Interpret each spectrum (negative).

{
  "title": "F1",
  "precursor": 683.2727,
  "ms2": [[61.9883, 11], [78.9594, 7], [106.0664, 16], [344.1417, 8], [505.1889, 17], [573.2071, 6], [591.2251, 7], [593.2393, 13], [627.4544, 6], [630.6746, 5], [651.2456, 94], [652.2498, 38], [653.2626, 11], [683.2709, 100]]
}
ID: Neutral losses: CH2O to 653.2626. Small ions: 106.0664 C7H8N-. Collision energy 27.5.

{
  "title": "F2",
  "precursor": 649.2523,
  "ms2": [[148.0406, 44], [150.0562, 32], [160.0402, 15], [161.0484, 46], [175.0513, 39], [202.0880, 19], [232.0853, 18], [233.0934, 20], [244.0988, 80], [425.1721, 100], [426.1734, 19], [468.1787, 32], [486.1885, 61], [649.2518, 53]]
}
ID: No confident match or formula. Collision energy 27.5.

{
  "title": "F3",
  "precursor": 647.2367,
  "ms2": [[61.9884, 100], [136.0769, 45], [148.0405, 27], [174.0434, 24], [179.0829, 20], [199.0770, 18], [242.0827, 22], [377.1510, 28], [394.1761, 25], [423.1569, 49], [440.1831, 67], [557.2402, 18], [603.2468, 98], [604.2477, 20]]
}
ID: Neutral losses: CO2 to 603.2468. Small ions: 136.0769 C8H10NO-. Collision energy 27.5.

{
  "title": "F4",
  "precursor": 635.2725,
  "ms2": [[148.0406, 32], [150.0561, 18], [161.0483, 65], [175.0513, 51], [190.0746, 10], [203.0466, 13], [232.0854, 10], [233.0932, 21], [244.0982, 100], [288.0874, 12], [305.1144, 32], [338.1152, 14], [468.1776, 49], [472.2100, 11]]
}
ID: Tentative composition C33H39N4O9-. Confidence 0.59. Collision energy 27.5.
Fragment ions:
148.0406 C8H6NO2-
150.0561 C8H8NO2-
161.0483 C9H7NO2-•
175.0513 C9H7N2O2-
203.0466 C10H7N2O3-
232.0854 C12H12N2O3-•
233.0932 C12H13N2O3-
244.0982 C14H14NO3-
288.0874 C13H12N4O4-•
305.1144 C15H17N2O5-
338.1152 C18H16N3O4-
468.1776 C24H26N3O7-
472.2100 C24H30N3O7-

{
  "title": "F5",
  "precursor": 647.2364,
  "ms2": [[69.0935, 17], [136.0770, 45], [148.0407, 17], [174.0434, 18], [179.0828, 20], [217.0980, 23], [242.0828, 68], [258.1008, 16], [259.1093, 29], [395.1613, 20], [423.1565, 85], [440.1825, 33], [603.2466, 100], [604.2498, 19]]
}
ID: Ranked ion formulas (unconfirmed): C33H35N4O10- (score 0.10, explains 87%). Neutral losses: CO2 to 603.2466. Small ions: 136.0770 C8H10NO-. Collision energy 27.5.

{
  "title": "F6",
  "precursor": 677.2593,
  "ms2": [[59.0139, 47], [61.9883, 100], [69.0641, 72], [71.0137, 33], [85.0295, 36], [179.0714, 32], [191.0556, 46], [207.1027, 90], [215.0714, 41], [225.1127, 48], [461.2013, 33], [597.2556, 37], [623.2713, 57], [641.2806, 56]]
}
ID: Small ions: 85.0295 C4H5O2-, 71.0137 C3H3O2-, 59.0139 C2H3O2-. Collision energy 27.5.

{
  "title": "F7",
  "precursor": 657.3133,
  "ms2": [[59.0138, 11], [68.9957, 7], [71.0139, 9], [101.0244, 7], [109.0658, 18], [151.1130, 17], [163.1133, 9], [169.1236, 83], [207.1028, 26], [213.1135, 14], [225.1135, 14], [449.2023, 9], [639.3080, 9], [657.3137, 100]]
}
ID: Likely formula C32H50O14 ([M-H]-, ion C32H49O14-). Confidence 0.87. Collision energy 27.5.
Fragment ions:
59.0138 C2H3O2-
71.0139 C3H3O2-
101.0244 C4H5O3-
109.0658 C7H9O-
151.1130 C10H15O-
163.1133 C11H15O-
169.1236 C10H17O2-
207.1028 C12H15O3-
213.1135 C11H17O4-
225.1135 C12H17O4-
657.3137 precursor

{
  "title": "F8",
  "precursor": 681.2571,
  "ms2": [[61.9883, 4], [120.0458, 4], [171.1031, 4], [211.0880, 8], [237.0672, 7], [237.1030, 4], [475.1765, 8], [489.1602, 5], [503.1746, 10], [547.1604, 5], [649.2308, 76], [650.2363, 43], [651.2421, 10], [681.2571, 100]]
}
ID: Neutral losses: CH4O to 649.2308. Small ions: 171.1031 C9H15O3-. Collision energy 27.5.

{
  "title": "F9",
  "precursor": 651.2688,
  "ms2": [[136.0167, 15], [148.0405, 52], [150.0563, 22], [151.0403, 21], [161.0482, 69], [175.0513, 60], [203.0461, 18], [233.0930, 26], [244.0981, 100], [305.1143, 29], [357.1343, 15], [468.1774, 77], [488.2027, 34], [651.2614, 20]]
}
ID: No confident match or formula. Collision energy 27.5.

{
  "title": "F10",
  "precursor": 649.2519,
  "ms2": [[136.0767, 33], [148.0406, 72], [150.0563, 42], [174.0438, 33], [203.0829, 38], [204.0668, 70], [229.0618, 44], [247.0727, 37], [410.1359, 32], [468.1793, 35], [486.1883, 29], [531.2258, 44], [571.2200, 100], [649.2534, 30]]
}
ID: Ranked ion formulas (unconfirmed): C33H37N4O10- (score 0.32, explains 92%). Collision energy 27.5.

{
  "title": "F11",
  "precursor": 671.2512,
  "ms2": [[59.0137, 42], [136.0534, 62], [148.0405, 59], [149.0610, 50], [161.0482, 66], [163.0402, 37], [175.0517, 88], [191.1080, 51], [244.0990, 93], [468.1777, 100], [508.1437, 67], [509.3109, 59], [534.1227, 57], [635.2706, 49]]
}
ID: Small ions: 59.0137 C2H3O2-. Collision energy 27.5.

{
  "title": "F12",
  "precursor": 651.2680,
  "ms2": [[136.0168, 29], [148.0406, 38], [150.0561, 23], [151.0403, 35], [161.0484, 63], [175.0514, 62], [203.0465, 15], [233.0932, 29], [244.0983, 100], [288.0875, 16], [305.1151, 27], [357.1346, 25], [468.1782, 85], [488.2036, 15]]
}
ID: Unassigned. Collision energy 27.5.

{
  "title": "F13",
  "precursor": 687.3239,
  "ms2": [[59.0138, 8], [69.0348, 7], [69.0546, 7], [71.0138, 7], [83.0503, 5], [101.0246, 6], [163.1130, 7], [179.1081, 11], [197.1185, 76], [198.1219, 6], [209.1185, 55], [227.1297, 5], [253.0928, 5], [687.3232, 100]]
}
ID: Likely formula C33H52O15 ([M-H]-, ion C33H51O15-). Confidence 0.86. Collision energy 27.5.
Fragment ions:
59.0138 C2H3O2-
69.0348 C4H5O-
71.0138 C3H3O2-
83.0503 C5H7O-
101.0246 C4H5O3-
163.1130 C11H15O-
179.1081 C11H15O2-
197.1185 C11H17O3-
209.1185 C12H17O3-
227.1297 C12H19O4-
253.0928 C9H17O8-
687.3232 precursor

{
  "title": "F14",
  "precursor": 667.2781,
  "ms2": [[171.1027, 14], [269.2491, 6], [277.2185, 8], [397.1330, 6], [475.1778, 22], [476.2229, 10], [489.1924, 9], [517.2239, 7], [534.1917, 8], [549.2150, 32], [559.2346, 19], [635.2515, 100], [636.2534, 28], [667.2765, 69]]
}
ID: Tentative composition C37H39N4O8-. Confidence 0.51. Collision energy 27.5.
Fragment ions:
171.1027 C9H15O3-
277.2185 C18H29O2-
489.1924 C29H29O7-
517.2239 C31H33O7-
549.2150 C32H29N4O5-
635.2515 C36H35N4O7-
667.2765 precursor

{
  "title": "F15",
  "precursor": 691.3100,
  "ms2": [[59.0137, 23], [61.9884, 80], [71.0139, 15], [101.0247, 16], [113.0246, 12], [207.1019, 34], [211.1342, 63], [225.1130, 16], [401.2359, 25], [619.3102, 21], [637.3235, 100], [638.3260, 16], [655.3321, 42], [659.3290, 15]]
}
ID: Small ions: 113.0246 C5H5O3-, 101.0247 C4H5O3-, 71.0139 C3H3O2-, 59.0137 C2H3O2-. Collision energy 27.5.

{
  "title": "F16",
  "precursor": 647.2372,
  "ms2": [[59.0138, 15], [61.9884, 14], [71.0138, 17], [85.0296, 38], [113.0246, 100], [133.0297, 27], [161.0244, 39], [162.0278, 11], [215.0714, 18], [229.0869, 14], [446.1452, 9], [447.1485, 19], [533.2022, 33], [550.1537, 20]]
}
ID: Small ions: 113.0246 C5H5O3-, 85.0296 C4H5O2-, 71.0138 C3H3O2-, 59.0138 C2H3O2-. Collision energy 27.5.

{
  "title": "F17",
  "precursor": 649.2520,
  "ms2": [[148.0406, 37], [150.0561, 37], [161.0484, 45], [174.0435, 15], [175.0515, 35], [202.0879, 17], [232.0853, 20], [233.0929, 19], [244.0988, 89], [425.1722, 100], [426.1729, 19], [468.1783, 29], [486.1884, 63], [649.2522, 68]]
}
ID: Unknown. Collision energy 27.5.

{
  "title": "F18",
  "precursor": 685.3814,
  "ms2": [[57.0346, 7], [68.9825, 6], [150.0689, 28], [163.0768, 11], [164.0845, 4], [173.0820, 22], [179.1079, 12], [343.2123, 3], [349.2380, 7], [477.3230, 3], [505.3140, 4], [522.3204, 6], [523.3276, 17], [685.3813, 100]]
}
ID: Tentative composition C35H57O13-. Confidence 0.81. Collision energy 27.5.
Fragment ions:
57.0346 C3H5O-
150.0689 C9H10O2-•
163.0768 C10H11O2-
164.0845 C10H12O2-•
173.0820 C8H13O4-
179.1079 C11H15O2-
343.2123 C18H31O6-
477.3230 C28H45O6-
522.3204 C29H46O8-•
523.3276 C29H47O8-
685.3813 precursor

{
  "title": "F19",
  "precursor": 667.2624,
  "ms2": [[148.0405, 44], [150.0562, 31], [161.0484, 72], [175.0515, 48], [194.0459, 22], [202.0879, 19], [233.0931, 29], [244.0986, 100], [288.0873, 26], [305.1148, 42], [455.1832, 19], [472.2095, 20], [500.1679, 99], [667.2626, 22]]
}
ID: Ranked ion formulas (unconfirmed): C33H39N4O11- (score 0.10, explains 97%). Collision energy 27.5.

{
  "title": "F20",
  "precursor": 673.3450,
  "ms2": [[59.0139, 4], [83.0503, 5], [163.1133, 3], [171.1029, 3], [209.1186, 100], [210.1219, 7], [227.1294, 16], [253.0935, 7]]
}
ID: Probably MGDG 24:4;O4, C33H54O14, as [M-H]-. Confidence 0.75. Collision energy 27.5.
Fragment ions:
83.0503 C5H7O-
209.1186 C12H17O3-
227.1294 C12H19O4-
253.0935 C9H17O8-

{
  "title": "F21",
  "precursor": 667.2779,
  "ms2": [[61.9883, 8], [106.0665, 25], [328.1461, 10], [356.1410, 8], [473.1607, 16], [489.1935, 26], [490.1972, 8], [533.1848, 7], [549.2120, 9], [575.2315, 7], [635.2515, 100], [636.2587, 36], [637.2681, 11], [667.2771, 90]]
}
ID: Neutral losses: CH2O to 637.2681. Small ions: 106.0665 C7H8N-. Collision energy 27.5.

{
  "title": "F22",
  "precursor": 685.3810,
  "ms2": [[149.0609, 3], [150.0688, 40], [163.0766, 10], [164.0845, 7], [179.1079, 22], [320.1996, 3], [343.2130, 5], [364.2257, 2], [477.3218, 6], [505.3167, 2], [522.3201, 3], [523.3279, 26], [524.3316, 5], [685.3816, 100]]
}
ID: Tentative composition C35H57O13-. Confidence 0.81. Collision energy 27.5.
Fragment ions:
149.0609 C9H9O2-
150.0688 C9H10O2-•
163.0766 C10H11O2-
164.0845 C10H12O2-•
179.1079 C11H15O2-
343.2130 C18H31O6-
477.3218 C28H45O6-
505.3167 C29H45O7-
523.3279 C29H47O8-
685.3816 precursor

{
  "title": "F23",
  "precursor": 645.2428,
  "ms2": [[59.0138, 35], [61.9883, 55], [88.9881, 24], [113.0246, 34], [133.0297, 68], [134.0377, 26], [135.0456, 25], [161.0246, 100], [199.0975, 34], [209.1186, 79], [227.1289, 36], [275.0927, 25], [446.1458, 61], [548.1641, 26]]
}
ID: Small ions: 113.0246 C5H5O3-, 59.0138 C2H3O2-. Collision energy 27.5.

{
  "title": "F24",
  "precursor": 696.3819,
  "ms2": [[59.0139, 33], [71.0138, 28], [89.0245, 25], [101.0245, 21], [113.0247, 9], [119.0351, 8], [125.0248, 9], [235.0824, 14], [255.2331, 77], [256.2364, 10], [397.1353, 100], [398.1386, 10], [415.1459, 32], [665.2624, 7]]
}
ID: Small ions: 125.0248 C6H5O3-, 119.0351 C4H7O4-, 113.0247 C5H5O3-, 101.0245 C4H5O3-, 89.0245 C3H5O3-, 71.0138 C3H3O2-, 59.0139 C2H3O2-. Collision energy 27.5.

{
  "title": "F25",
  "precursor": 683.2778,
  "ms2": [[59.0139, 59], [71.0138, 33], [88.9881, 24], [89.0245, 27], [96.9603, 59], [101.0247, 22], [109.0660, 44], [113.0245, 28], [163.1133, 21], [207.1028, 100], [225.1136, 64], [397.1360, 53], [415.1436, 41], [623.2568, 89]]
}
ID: Ranked ion formulas (unconfirmed): C30H51O13S2- (score 0.36, explains 93%). Neutral losses: C2H4O2 to 623.2568. Small ions: 163.1133 C11H15O-, 113.0245 C5H5O3-, 109.0660 C7H9O-, 101.0247 C4H5O3-, 89.0245 C3H5O3-, 71.0138 C3H3O2-, 59.0139 C2H3O2-. Collision energy 27.5.

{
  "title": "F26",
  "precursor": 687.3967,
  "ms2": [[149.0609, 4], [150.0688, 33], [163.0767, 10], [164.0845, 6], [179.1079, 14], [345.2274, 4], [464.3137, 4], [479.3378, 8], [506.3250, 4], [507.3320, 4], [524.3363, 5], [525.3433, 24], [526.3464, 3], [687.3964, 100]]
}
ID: Unknown. Collision energy 27.5.

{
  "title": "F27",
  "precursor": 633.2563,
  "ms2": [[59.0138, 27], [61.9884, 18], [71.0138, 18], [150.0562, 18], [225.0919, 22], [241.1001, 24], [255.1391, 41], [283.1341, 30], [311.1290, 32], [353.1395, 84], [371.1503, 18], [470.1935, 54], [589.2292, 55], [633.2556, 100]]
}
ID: Small ions: 71.0138 C3H3O2-, 59.0138 C2H3O2-. Collision energy 27.5.

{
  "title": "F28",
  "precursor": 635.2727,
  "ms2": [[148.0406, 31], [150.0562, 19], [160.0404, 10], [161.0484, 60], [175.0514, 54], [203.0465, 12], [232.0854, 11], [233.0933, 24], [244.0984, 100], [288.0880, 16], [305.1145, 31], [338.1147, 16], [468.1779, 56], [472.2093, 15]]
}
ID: Tentative composition C33H39N4O9-. Confidence 0.59. Collision energy 27.5.
Fragment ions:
148.0406 C8H6NO2-
150.0562 C8H8NO2-
160.0404 C9H6NO2-
161.0484 C9H7NO2-•
175.0514 C9H7N2O2-
203.0465 C10H7N2O3-
232.0854 C12H12N2O3-•
233.0933 C12H13N2O3-
244.0984 C14H14NO3-
288.0880 C15H14NO5-
305.1145 C15H17N2O5-
338.1147 C18H16N3O4-
468.1779 C24H26N3O7-
472.2093 C24H30N3O7-

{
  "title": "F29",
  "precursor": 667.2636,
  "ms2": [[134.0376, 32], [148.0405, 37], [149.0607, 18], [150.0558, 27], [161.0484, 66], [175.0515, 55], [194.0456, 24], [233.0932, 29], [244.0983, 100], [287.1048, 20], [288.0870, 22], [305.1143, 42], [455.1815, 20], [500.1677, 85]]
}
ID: Unknown. Collision energy 27.5.

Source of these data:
Study organism: Lygodium japonicum
MS platform: Q Exactive
Data set: Reference metabolome of Lygodium japonicum, several tissues, redundant spectra removed
